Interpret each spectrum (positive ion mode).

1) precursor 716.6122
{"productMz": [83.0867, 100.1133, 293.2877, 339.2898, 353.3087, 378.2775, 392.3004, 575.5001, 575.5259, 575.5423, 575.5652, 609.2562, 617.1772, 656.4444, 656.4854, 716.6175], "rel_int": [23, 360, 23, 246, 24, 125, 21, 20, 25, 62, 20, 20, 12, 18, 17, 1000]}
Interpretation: Low-mass fragments fit 100.1133 C6H14N+, 83.0867 C6H11+. tR 7.3 min.

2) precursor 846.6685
{"productMz": [184.0736, 788.6159], "rel_int": [156, 1000], "annotation": ["", "C44H87NO8P+ (C2H6N2 lost)"]}
Interpretation: Tentative composition C46H93N3O8P+. Another ion of the same compound would help confirm this. Estimated probability 0.52. tR 7.3 min.

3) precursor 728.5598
{"productMz": [263.2437, 294.3159, 307.3014, 337.2757, 339.2917, 390.2728, 392.2940, 460.2867, 569.5292, 587.5404, 710.5449, 728.5592], "rel_int": [15, 18, 13, 394, 35, 21, 192, 25, 12, 103, 18, 1000], "annotation": ["", "C20H40N+", "", "C21H37O3+", "C21H39O3+", "", "", "C23H43NO6P+", "", "C39H71O3+", "", "precursor"]}
Interpretation: A weak lead: PE O-36:3, C41H78NO7P, [M+H]+. Estimated probability 0.52. tR 7.3 min.

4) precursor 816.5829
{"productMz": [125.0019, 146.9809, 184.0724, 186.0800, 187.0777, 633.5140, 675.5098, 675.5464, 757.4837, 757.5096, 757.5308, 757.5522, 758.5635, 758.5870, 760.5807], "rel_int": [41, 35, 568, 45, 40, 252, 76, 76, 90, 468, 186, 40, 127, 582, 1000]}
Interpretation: A weak lead: PC O-38:5, C46H84NO7P, [M+Na]+. Another ion of the same compound would help confirm this. Estimated probability 0.53. tR 7.1 min.

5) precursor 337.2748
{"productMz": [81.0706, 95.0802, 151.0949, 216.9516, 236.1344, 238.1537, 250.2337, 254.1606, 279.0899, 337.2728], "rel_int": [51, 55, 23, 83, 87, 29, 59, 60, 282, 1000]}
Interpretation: Tentative composition C21H37O3+. This scan alone may not settle the call. tR 7.6 min.

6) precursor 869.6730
{"productMz": [184.0736, 629.5490, 770.5643, 786.5995, 810.6070, 811.6030], "rel_int": [156, 51, 55, 1000, 40, 645], "annotation": ["C5H15NO4P+", "", "", "C44H85NO8P+ (C5H9N lost)", "C46H85NO8P+ (C3H9N lost)", "C45H84N2O8P+ (C4H10 lost)"]}
Interpretation: Likely formula C49H90NO8P ([M+NH4]+, ion C49H94N2O8P+). Estimated probability 0.80. tR 6.9 min.

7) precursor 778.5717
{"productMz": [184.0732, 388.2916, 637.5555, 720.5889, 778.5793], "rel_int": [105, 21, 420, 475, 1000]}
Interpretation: Tentative composition C45H81NO7P+. This scan alone may not settle the call. tR 6.9 min.

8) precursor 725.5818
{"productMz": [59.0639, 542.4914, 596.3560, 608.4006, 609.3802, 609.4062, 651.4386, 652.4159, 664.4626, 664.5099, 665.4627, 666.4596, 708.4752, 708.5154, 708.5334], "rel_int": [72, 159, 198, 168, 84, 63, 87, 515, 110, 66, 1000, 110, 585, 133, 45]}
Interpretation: Tentative composition C45H77N2O5+. Another ion of the same compound would help confirm this. Some main peaks are unassigned, so the spectrum may be mixed. tR 7.5 min.

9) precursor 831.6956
{"productMz": [184.0736, 772.4914, 772.6291, 773.6515], "rel_int": [848, 45, 32, 1000], "annotation": ["C5H15NO4P+", "", "", "C44H90N2O6P+ (C3H6O lost)"]}
Interpretation: Probably SM 42:1;O3, C47H95N2O7P, as [M+H]+. This scan alone may not settle the call. Estimated probability 0.77. tR 7.5 min.

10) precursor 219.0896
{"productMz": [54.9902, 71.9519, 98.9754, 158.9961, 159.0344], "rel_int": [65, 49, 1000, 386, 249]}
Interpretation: Reads as metal adduct ion. Estimated probability 0.71. tR 7.6 min.

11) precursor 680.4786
{"productMz": [439.2045, 495.2686, 551.3310, 607.3935, 663.4553, 680.4816], "rel_int": [63, 225, 283, 388, 1000, 123], "annotation": ["C26H32O4P+", "C30H40O4P+", "C34H48O4P+", "C38H56O4P+ (C4H11N lost)", "C42H64O4P+ (NH3 lost)", "precursor"]}
Interpretation: Likely Tris(2,4-di-tert-butylphenyl)phosphate, CC(C)(C)c1ccc(OP(=O)(Oc2ccc(C(C)(C)C)cc2C(C)(C)C)Oc2ccc(C(C)(C)C)cc2C(C)(C)C)c(C(C)(C)C)c1 (C42H63O4P, [M+NH4]+). Class: Organic phosphoric acids and derivatives. Estimated probability 0.73. tR 7.6 min.
Ranked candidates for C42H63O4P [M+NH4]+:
  Tris(2,4-di-tert-butylphenyl)phosphate, CC(C)(C)c1ccc(OP(=O)(Oc2ccc(C(C)(C)C)cc2C(C)(C)C)Oc2ccc(C(C)(C)C)cc2C(C)(C)C)c(C(C)(C)C)c1 0.73
  tris(3,5-ditert-butylphenyl) phosphate, CC(C)(C)c1cc(OP(=O)(Oc2cc(C(C)(C)C)cc(C(C)(C)C)c2)Oc2cc(C(C)(C)C)cc(C(C)(C)C)c2)cc(C(C)(C)C)c1 0.04
  not listed 0.23

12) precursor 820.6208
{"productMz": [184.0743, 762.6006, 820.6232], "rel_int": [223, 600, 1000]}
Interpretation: Tentative composition C48H87NO7P+. This scan alone may not settle the call. tR 7.1 min.

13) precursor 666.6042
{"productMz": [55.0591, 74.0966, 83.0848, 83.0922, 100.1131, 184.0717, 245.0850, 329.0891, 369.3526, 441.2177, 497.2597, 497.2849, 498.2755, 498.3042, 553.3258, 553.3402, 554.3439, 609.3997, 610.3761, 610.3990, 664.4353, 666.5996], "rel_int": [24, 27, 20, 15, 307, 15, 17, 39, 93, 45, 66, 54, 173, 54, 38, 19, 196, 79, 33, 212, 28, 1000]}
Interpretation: Tentative composition C41H80NO5+. tR 7.5 min.

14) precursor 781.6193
{"productMz": [492.3470, 598.5541, 722.5446, 762.6078, 781.6184], "rel_int": [12, 126, 254, 13, 1000], "annotation": ["", "C38H73NNaO2+", "C40H78NNaO6P+ (C3H9N lost)", "", "precursor"]}
Interpretation: Likely formula C43H87N2O6P ([M+Na]+, ion C43H87N2NaO6P+). Class: Sphingolipids. Estimated probability 0.96. tR 7.1 min.

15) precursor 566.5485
{"productMz": [236.2373, 254.2466, 264.2683, 282.2817, 530.5294, 548.5408, 566.5494], "rel_int": [401, 42, 285, 50, 94, 1000, 194], "annotation": ["C16H30N+", "", "C18H34N+", "C18H36NO+", "C36H68NO+ (2 H2O lost)", "C36H70NO2+ (H2O lost)", "precursor"]}
Interpretation: A weak lead: Cer 36:1;O2, C36H71NO3, [M+H]+. Estimated probability 0.64. tR 7.4 min.

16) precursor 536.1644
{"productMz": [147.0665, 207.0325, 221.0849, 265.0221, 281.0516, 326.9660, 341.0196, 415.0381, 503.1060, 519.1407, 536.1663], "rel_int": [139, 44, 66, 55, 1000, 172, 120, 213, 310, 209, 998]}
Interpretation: Reads as siloxane background ion. Estimated probability 0.95. tR 6.8 min.

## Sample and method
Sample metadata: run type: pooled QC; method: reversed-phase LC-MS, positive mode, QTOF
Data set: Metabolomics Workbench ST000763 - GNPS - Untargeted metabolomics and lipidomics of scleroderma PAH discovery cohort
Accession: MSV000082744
